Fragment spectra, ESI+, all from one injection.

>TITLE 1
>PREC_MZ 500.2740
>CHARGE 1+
* (86.0599 | 3)
* (120.9660 | 100)
* (195.0027 | 55) [C3H9NaO6P+]
* (206.0188 | 67) [C4H10NNaO5P+]
* (306.2798 | 2)
* (317.2441 | 5) [C19H34NaO2+]
* (415.2232 | 3)
* (500.2690 | 4) [C23H44NNaO7P+ (precursor)]
$$$$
The ion is C23H44NNaO7P+. This ion alone may not settle the call. Confidence 0.92. Retention time: 5.7 min.

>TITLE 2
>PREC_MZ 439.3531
* (57.0339 | 5) [C3H5O+]
* (57.0703 | 12) [C4H9+]
* (69.0701 | 6) [C5H9+]
* (71.0857 | 10) [C5H11+]
* (81.0699 | 8) [C6H9+]
* (83.0855 | 5) [C6H11+]
* (85.1012 | 7) [C6H13+]
* (95.0854 | 10) [C7H11+]
* (97.1011 | 4) [C7H13+]
* (109.1011 | 6) [C8H13+]
* (123.1166 | 3)
* (243.2316 | 4)
* (299.2577 | 100) [C18H35O3+]
* (439.3548 | 3) [C25H47N2O4+ (precursor)]
$$$$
Ion C25H47N2O4+, likely [M+H]+ of C25H46N2O4; structure open. This scan alone may not settle the call. Confidence 0.83. Retention time: 5.7 min.

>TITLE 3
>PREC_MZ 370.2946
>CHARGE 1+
* (60.0812 | 11) [C3H10N+]
* (85.0284 | 100) [C4H5O2+]
* (121.1010 | 2)
* (144.1018 | 3)
* (191.1791 | 3)
* (209.1899 | 2)
* (311.2215 | 5) [C18H31O4+ (C3H9N lost)]
* (370.2949 | 38) [C21H40NO4+ (precursor)]
$$$$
Ion C21H40NO4+, likely [M]+ of C21H40NO4; structure open. Confidence 0.89. Retention time: 5.8 min.

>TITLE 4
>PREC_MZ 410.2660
* (81.0700 | 4) [C6H9+]
* (83.0856 | 4) [C6H11+]
* (84.0808 | 10) [C5H10N+]
* (95.0855 | 4) [C7H11+]
* (121.1010 | 4)
* (135.1170 | 4) [C10H15+]
* (155.0100 | 5) [C3H8O5P+]
* (215.1797 | 5) [C16H23+]
* (238.2528 | 100) [C16H32N+]
* (256.2634 | 41) [C16H34NO+]
* (336.2311 | 7)
* (339.2675 | 6)
* (357.2787 | 56)
* (392.2555 | 16) [C19H39NO5P+ (H2O lost)]
$$$$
Ion C19H41NO6P+, likely [M+H]+ of C19H40NO6P; structure open. Confidence 0.73. Retention time: 5.8 min.

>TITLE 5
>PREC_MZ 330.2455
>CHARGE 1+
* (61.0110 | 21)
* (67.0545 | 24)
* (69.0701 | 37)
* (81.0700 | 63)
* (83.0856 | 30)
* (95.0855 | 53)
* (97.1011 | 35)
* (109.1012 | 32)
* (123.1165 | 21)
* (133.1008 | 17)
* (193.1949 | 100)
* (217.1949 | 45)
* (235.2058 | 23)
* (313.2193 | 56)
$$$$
Mass differences fit NH3 to 313.2193. By mass alone: 123.1165 C9H15+, 109.1012 C8H13+, 97.1011 C7H13+, 95.0855 C7H11+, 83.0856 C6H11+, 81.0700 C6H9+, 69.0701 C5H9+, 67.0545 C5H7+. Tentative formulas, best first: C18H36NO2S+ (100% of fragment height). Retention time: 5.8 min.

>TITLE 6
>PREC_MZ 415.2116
* (81.0700 | 7) [C6H9+]
* (95.0855 | 11) [C7H11+]
* (105.0699 | 7) [C8H9+]
* (107.0855 | 9) [C8H11+]
* (109.1011 | 7) [C8H13+]
* (119.0855 | 100) [C9H11+]
* (121.1011 | 7)
* (133.1011 | 8) [C10H13+]
* (145.1010 | 13) [C11H13+]
* (147.1167 | 9) [C11H15+]
* (159.1167 | 10) [C12H15+]
* (213.1637 | 7) [C16H21+]
* (215.1794 | 17) [C16H23+]
* (397.3099 | 59)
$$$$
Best ion formula, uncertain: C24H31O6+. Confidence 0.63. Retention time: 5.8 min.

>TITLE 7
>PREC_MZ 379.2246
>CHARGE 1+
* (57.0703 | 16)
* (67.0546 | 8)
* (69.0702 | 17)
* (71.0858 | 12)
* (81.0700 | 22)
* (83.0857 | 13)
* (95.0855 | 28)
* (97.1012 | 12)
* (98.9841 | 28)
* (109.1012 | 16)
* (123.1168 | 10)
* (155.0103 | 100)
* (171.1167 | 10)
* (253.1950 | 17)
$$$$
By mass alone: 171.1167 C13H15+, 123.1168 C9H15+, 109.1012 C8H13+, 97.1012 C7H13+, 95.0855 C7H11+, 83.0857 C6H11+, 81.0700 C6H9+, 71.0858 C5H11+, 69.0702 C5H9+, 67.0546 C5H7+, 57.0703 C4H9+. Tentative formulas, best first: C18H36O6P+ (89% of fragment height). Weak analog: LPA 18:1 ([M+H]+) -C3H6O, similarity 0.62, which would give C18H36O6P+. Retention time: 5.8 min.

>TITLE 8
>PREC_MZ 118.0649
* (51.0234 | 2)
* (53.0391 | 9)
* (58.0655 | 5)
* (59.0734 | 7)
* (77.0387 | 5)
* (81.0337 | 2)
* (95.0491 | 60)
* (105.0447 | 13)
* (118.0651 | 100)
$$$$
Best ion formula, uncertain: C8H8N+. Retention time: 5.8 min.

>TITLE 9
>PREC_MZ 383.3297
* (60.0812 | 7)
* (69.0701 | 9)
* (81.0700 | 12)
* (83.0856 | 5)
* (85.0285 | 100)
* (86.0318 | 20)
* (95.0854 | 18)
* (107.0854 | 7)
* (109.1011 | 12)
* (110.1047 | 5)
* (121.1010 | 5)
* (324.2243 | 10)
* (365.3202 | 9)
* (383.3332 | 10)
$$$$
The ion is C27H43O+. This scan alone may not settle the call. Some main peaks are unassigned, so the spectrum may be mixed. Retention time: 5.9 min.

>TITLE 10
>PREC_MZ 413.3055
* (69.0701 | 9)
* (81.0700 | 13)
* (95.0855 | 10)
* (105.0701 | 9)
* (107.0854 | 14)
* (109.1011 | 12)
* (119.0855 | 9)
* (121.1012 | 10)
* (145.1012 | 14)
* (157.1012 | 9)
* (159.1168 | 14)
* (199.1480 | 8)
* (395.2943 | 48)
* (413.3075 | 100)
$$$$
Mass differences fit H2O to 395.2943. By mass alone: 159.1168 C12H15+, 157.1012 C12H13+, 145.1012 C11H13+, 119.0855 C9H11+, 109.1011 C8H13+, 107.0854 C8H11+, 105.0701 C8H9+, 95.0855 C7H11+, 81.0700 C6H9+, 69.0701 C5H9+. Retention time: 5.9 min.

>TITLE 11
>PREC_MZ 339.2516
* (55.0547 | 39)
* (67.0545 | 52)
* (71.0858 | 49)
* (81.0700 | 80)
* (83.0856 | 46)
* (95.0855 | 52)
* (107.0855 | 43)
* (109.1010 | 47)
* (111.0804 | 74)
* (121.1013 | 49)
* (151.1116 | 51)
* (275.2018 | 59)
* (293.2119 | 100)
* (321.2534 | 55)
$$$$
By mass alone: 151.1116 C10H15O+, 111.0804 C7H11O+, 109.1010 C8H13+, 107.0855 C8H11+, 95.0855 C7H11+, 83.0856 C6H11+, 81.0700 C6H9+, 71.0858 C5H11+, 67.0545 C5H7+. Retention time: 5.9 min.

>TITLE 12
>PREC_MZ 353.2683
* (67.0545 | 67) [C5H7+]
* (79.0543 | 38) [C6H7+]
* (81.0700 | 100) [C6H9+]
* (93.0698 | 69) [C7H9+]
* (95.0854 | 97) [C7H11+]
* (107.0856 | 63) [C8H11+]
* (109.1013 | 57) [C8H13+]
* (121.1009 | 62)
* (135.1169 | 42) [C10H15+]
* (145.1012 | 34) [C11H13+]
* (149.1320 | 48) [C11H17+]
* (159.1170 | 34) [C12H15+]
* (243.2109 | 47) [C18H27+]
* (261.2213 | 100) [C18H29O+ (C3H8O3 lost)]
$$$$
A weak lead: MG 18:3, C21H36O4, [M+H]+. Confidence 0.57. Retention time: 5.9 min.

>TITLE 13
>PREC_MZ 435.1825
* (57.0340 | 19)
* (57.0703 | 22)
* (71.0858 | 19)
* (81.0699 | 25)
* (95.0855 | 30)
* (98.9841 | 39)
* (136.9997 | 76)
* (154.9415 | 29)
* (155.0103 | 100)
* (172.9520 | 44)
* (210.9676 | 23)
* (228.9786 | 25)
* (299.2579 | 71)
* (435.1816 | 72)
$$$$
By mass alone: 95.0855 C7H11+, 81.0699 C6H9+, 71.0858 C5H11+, 57.0703 C4H9+. Retention time: 5.9 min.

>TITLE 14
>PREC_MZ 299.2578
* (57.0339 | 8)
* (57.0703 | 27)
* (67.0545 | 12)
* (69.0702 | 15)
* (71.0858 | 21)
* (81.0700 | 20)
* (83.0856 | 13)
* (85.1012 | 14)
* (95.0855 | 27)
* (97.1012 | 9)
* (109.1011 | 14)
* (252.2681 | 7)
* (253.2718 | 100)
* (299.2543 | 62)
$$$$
By mass alone: 109.1011 C8H13+, 97.1012 C7H13+, 95.0855 C7H11+, 85.1012 C6H13+, 83.0856 C6H11+, 81.0700 C6H9+, 71.0858 C5H11+, 69.0702 C5H9+, 67.0545 C5H7+, 57.0339 C3H5O+. Retention time: 6.0 min.

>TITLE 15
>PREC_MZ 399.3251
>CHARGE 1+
* (81.0700 | 21) [C6H9+]
* (83.0856 | 10) [C6H11+]
* (95.0854 | 22) [C7H11+]
* (107.0854 | 13) [C8H11+]
* (109.1012 | 15) [C8H13+]
* (116.0341 | 21)
* (121.1012 | 12)
* (135.1167 | 19) [C10H15+]
* (145.0606 | 100)
* (147.1167 | 13) [C11H15+]
* (149.1325 | 12) [C11H17+]
* (161.1324 | 21) [C12H17+]
* (175.1481 | 11) [C13H19+]
* (399.3246 | 68) [C27H43O2+ (precursor)]
$$$$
The ion is C27H43O2+. Confidence 1.00. Retention time: 6.0 min.
Structure candidates, most likely first: 3beta,7beta-Dihydroxy-5beta-cholestan-26-oic acid, CC(CCCC(C)C1CCC2C3C(O)CC4CC(O)CCC4(C)C3CCC12C)C(=O)O as [M+H-2H2O]+ (0.11); 3-hydroxy-5-cholestenoic acid, CC(CCCC(C)C1CCC2C3CC=C4CC(O)CCC4(C)C3CCC12C)C(=O)O as [M+H-H2O]+ (0.10); something else (0.79)

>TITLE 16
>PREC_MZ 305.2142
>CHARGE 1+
* (55.0547 | 8) [C4H7+]
* (61.0110 | 6) [C2H5S+]
* (69.0702 | 17) [C5H9+]
* (81.0700 | 6) [C6H9+]
* (83.0856 | 14) [C6H11+]
* (95.0855 | 11) [C7H11+]
* (97.1012 | 14) [C7H13+]
* (109.1012 | 6) [C8H13+]
* (111.1168 | 5) [C8H15+]
* (121.1012 | 4)
* (175.1482 | 3)
* (231.1776 | 5) [C13H27OS+ (C3H6O2 lost)]
* (259.1725 | 100) [C14H27O2S+ (C2H6O lost)]
* (305.2142 | 5) [C16H33O3S+ (precursor)]
$$$$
Ion C16H33O3S+, likely [M+H]+ of C16H32O3S; structure open. Confidence 0.78. Retention time: 6.0 min.

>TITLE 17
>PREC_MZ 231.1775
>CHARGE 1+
* (55.0548 | 46) [C4H7+]
* (57.0703 | 17) [C4H9+]
* (67.0545 | 22) [C5H7+]
* (69.0701 | 100) [C5H9+]
* (81.0702 | 20) [C6H9+]
* (83.0856 | 59) [C6H11+]
* (93.0696 | 22) [C7H9+]
* (97.1011 | 73) [C7H13+]
* (107.0856 | 19) [C8H11+]
* (111.1167 | 27) [C8H15+]
* (121.1011 | 36)
* (135.1167 | 47) [C10H15+ (C3H12OS lost)]
* (149.1326 | 21) [C11H17+ (C2H10OS lost)]
* (231.1770 | 50) [C13H27OS+ (precursor)]
$$$$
Best ion formula, uncertain: C13H27OS+. This spectrum alone may not be enough to confirm it. Confidence 0.84. Retention time: 6.0 min.

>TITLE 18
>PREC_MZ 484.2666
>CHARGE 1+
* (57.0704 | 12) [C4H9+]
* (60.0448 | 9) [C2H6NO+]
* (69.0701 | 6) [C5H9+]
* (71.0859 | 9) [C5H11+]
* (81.0700 | 7) [C6H9+]
* (85.1011 | 6) [C6H13+]
* (88.0393 | 50) [C3H6NO2+]
* (95.0856 | 10) [C7H11+]
* (98.9841 | 9) [H4O4P+]
* (106.0498 | 23) [C3H8NO3+]
* (155.0102 | 30) [C3H8O5P+]
* (299.2577 | 100) [C18H35O3+]
* (312.2543 | 7)
* (379.2238 | 10) [C18H36O6P+]
$$$$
A weak lead: LPS 15:0, C21H42NO9P, [M+H]+. Confidence 0.60. Retention time: 6.0 min.

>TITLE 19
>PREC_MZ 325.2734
* (67.0545 | 29) [C5H7+]
* (69.0702 | 47) [C5H9+]
* (79.0544 | 34) [C6H7+]
* (81.0700 | 45) [C6H9+]
* (83.0856 | 36) [C6H11+]
* (87.0441 | 32) [C4H7O2+]
* (93.0699 | 49) [C7H9+]
* (95.0854 | 45) [C7H11+]
* (121.0647 | 62) [C8H9O+]
* (143.0703 | 39) [C7H11O3+]
* (149.0596 | 73)
* (215.1068 | 37)
* (233.1172 | 44)
* (325.2734 | 100) [C20H37O3+ (precursor)]
$$$$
The ion is C20H37O3+. Confidence 0.90. Retention time: 6.0 min.

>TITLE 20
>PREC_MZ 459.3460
* (69.0701 | 13) [C5H9+]
* (81.0700 | 25) [C6H9+]
* (83.0857 | 21) [C6H11+]
* (95.0854 | 29) [C7H11+]
* (97.1012 | 16) [C7H13+]
* (109.1011 | 26) [C8H13+]
* (116.0164 | 47)
* (121.1010 | 11)
* (144.0113 | 35)
* (162.0219 | 100)
* (245.2264 | 14) [C18H29+]
* (263.2370 | 32) [C18H31O+]
* (356.2615 | 12)
* (459.3449 | 69) [C29H47O4+ (precursor)]
$$$$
The ion is C29H47O4+. This scan alone may not settle the call. Confidence 0.96. Retention time: 6.0 min.

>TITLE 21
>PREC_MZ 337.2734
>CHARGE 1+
* (55.0547 | 31) [C4H7+]
* (57.0340 | 23) [C3H5O+]
* (67.0545 | 70) [C5H7+]
* (69.0701 | 56) [C5H9+]
* (79.0543 | 23) [C6H7+]
* (81.0700 | 92) [C6H9+]
* (83.0857 | 36) [C6H11+]
* (93.0699 | 25) [C7H9+]
* (95.0855 | 74) [C7H11+]
* (97.1011 | 20) [C7H13+]
* (107.0855 | 21) [C8H11+]
* (109.1012 | 37) [C8H13+]
* (121.1010 | 20)
* (337.2737 | 100) [C21H37O3+ (precursor)]
$$$$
Likely the lipid MG 18:2 (C21H38O4, [M+H-H2O]+). Confidence 0.70. Retention time: 6.0 min.

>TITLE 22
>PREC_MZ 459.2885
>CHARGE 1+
* (67.0546 | 19) [C5H7+]
* (69.0703 | 19) [C5H9+]
* (81.0700 | 24) [C6H9+]
* (83.0857 | 18) [C6H11+]
* (95.0856 | 40) [C7H11+]
* (107.0856 | 15) [C8H11+]
* (109.1013 | 36) [C8H13+]
* (116.0165 | 49) [C4H6NOS+]
* (121.1011 | 15)
* (133.1013 | 21) [C10H13+]
* (144.0115 | 37) [C5H6NO2S+]
* (162.0219 | 100) [C5H8NO3S+]
* (165.0910 | 20) [C10H13O2+]
* (263.2372 | 32) [C18H31O+]
$$$$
Best ion formula, uncertain: C23H43N2O5S+. Confidence 0.54. Retention time: 6.0 min.
Structure candidates for C23H42N2O5S [M+H]+, most likely first: CCCCCCCCCCCCC=CC(CCC(=O)O)SCC(N)C(=O)NCC(=O)O (0.06); CCCCCCCCCCCCCC=CC(CC(=O)O)SCC(N)C(=O)NCC(=O)O (in silico) (0.03); something else (0.91)

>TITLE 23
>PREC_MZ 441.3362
* (81.0700 | 35) [C6H9+]
* (95.0855 | 55) [C7H11+]
* (98.9842 | 45)
* (107.0853 | 33) [C8H11+]
* (109.1012 | 44) [C8H13+]
* (121.1011 | 38)
* (135.1165 | 26) [C10H15+]
* (147.1167 | 25) [C11H15+]
* (149.1323 | 41) [C11H17+]
* (155.0103 | 100)
* (177.1635 | 25) [C13H21+]
* (300.2612 | 50)
* (423.3245 | 31) [C29H43O2+ (H2O lost)]
* (441.3355 | 51) [C29H45O3+ (precursor)]
$$$$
Best ion formula, uncertain: C29H45O3+. Confidence 0.69. Retention time: 6.0 min.

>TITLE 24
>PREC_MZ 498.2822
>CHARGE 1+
* (57.0703 | 11) [C4H9+]
* (60.0447 | 8) [C2H6NO+]
* (71.0858 | 9) [C5H11+]
* (83.0854 | 6) [C6H11+]
* (85.1013 | 7) [C6H13+]
* (88.0393 | 51) [C3H6NO2+]
* (95.0855 | 11) [C7H11+]
* (98.9841 | 7) [H4O4P+]
* (106.0498 | 27) [C3H8NO3+]
* (109.1012 | 6) [C8H13+]
* (155.0102 | 27) [C3H8O5P+]
* (313.2733 | 100) [C19H37O3+]
* (326.2690 | 8) [C19H36NO3+]
* (393.2399 | 11) [C19H38O6P+]
$$$$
A weak lead: LPS 16:0, C22H44NO9P, [M+H]+. Confidence 0.61. Retention time: 6.0 min.

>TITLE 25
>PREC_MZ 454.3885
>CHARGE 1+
* (57.0703 | 18) [C4H9+]
* (69.0701 | 10) [C5H9+]
* (71.0858 | 14) [C5H11+]
* (81.0700 | 16) [C6H9+]
* (83.0856 | 13) [C6H11+]
* (85.0285 | 27) [C4H5O2+]
* (85.1012 | 9) [C6H13+]
* (95.0855 | 19) [C7H11+]
* (98.9839 | 16)
* (109.1012 | 11) [C8H13+]
* (155.0104 | 41)
* (313.2734 | 100) [C19H37O3+]
* (383.3303 | 73) [C27H43O+ (H9NO3 lost)]
* (401.3414 | 26) [C27H45O2+ (2 H2O + NH3 lost)]
$$$$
[M+NH4]+ of C27H48O4; probably 5beta-cholestane-3alpha,7alpha,12alpha,26-tetrol, CC(CO)CCCC(C)C1CCC2C3C(O)CC4CC(O)CCC4(C)C3CC(O)C12C or a near isomer. This scan alone may not settle the call. Confidence 0.73. Retention time: 6.1 min.
Structure candidates for C27H48O4 [M+NH4]+, most likely first: 5beta-cholestane-3alpha,7alpha,12alpha,26-tetrol, CC(CO)CCCC(C)C1CCC2C3C(O)CC4CC(O)CCC4(C)C3CC(O)C12C (0.30); 5beta-Cholestane-3alpha,7alpha,12alpha,23-tetrol, CC(C)CC(O)CC(C)C1CCC2C3C(O)CC4CC(O)CCC4(C)C3CC(O)C12C (0.03); Cholestane-3,7,12,25-tetrol, CC(CCCC(C)(C)O)C1CCC2C3C(O)CC4CC(O)CCC4(C)C3CC(O)C12C (0.03); 5alpha-Cholestane-3alpha,7alpha,16alpha,26-tetrol, CC(CO)CCCC(C)C1C(O)CC2C3C(O)CC4CC(O)CCC4(C)C3CCC21C (0.03); 5beta-cholestane-3alpha,7alpha,12alpha,24-tetrol, CC(C)C(O)CCC(C)C1CCC2C3C(O)CC4CC(O)CCC4(C)C3CC(O)C12C (0.03); something else (0.58)

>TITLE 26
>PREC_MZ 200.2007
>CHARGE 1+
* (55.0548 | 9) [C4H7+]
* (57.0703 | 8) [C4H9+]
* (71.0856 | 3) [C5H11+]
* (74.0601 | 2) [C3H8NO+]
* (88.0757 | 16) [C4H10NO+]
* (98.1044 | 2)
* (102.0914 | 9) [C5H12NO+ (C7H14 lost)]
* (109.1008 | 1) [C8H13+ (C4H13NO lost)]
* (116.1066 | 3) [C6H14NO+ (C6H12 lost)]
* (137.0721 | 8)
* (146.0769 | 2)
* (164.0957 | 29)
* (173.1008 | 5)
* (200.2006 | 100) [C12H26NO+ (precursor)]
$$$$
Ion C12H26NO+, likely [M+H]+ of C12H25NO; structure open. Confidence 0.88. Retention time: 6.1 min.
Structure candidates for C12H25NO [M+H]+, most likely first: Dodecanamide, CCCCCCCCCCCC(N)=O (0.38); something else (0.62)

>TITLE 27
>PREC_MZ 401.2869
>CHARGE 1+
* (69.0702 | 2) [C5H9+]
* (81.0700 | 2) [C6H9+]
* (95.0854 | 1) [C7H11+]
* (109.1011 | 1) [C8H13+]
* (115.0365 | 35) [C3H8NaO3+]
* (145.0605 | 3)
* (145.1012 | 2) [C11H13+]
* (159.1165 | 2) [C12H15+]
* (213.1630 | 2) [C16H21+]
* (227.1786 | 2)
* (255.2104 | 2)
* (309.2399 | 2) [C17H34NaO3+ (C3H8O3 lost)]
* (383.3305 | 15)
* (401.2871 | 100) [C20H42NaO6+ (precursor)]
$$$$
Ion C20H42NaO6+, likely [M+Na]+ of C20H42O6; structure open. This scan alone may not settle the call. Confidence 0.80. Retention time: 6.1 min.

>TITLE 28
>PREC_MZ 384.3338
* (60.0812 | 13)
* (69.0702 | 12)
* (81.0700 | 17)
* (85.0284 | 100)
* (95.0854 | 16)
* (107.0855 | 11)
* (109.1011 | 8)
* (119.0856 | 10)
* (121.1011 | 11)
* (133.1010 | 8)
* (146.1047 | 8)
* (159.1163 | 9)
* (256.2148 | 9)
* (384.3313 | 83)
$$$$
The ion is C27H43O+. What was isolated is the M+1 isotope of that ion. Retention time: 6.1 min.

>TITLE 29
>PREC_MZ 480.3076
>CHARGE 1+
* (57.0703 | 4) [C4H9+]
* (58.0655 | 3)
* (81.0699 | 4) [C6H9+]
* (83.0857 | 4)
* (86.0601 | 89) [C4H8NO+]
* (88.0393 | 100) [C3H6NO2+]
* (95.0855 | 5) [C7H11+]
* (98.9841 | 3)
* (104.1069 | 5) [C5H14NO+]
* (155.0102 | 26) [C3H8O5P+]
* (184.0368 | 4)
* (308.2948 | 4)
* (325.2733 | 19) [C20H37O3+]
* (393.2398 | 4) [C19H38O6P+ (C4H9NO lost)]
$$$$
Ion C23H47NO7P+, likely [M+H]+ of C23H46NO7P; structure open. This scan alone may not settle the call. Confidence 0.87. Retention time: 6.1 min.
Structure candidates for C23H46NO7P [M+H]+, most likely first: CCCCCCCC=CCCCCCCCC(=O)OCC(O)COP(=O)(O)OCCNC (in silico) (0.09); something else (0.91)

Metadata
Source given for the study: environmental samples
Instrument: Q Exactive
Study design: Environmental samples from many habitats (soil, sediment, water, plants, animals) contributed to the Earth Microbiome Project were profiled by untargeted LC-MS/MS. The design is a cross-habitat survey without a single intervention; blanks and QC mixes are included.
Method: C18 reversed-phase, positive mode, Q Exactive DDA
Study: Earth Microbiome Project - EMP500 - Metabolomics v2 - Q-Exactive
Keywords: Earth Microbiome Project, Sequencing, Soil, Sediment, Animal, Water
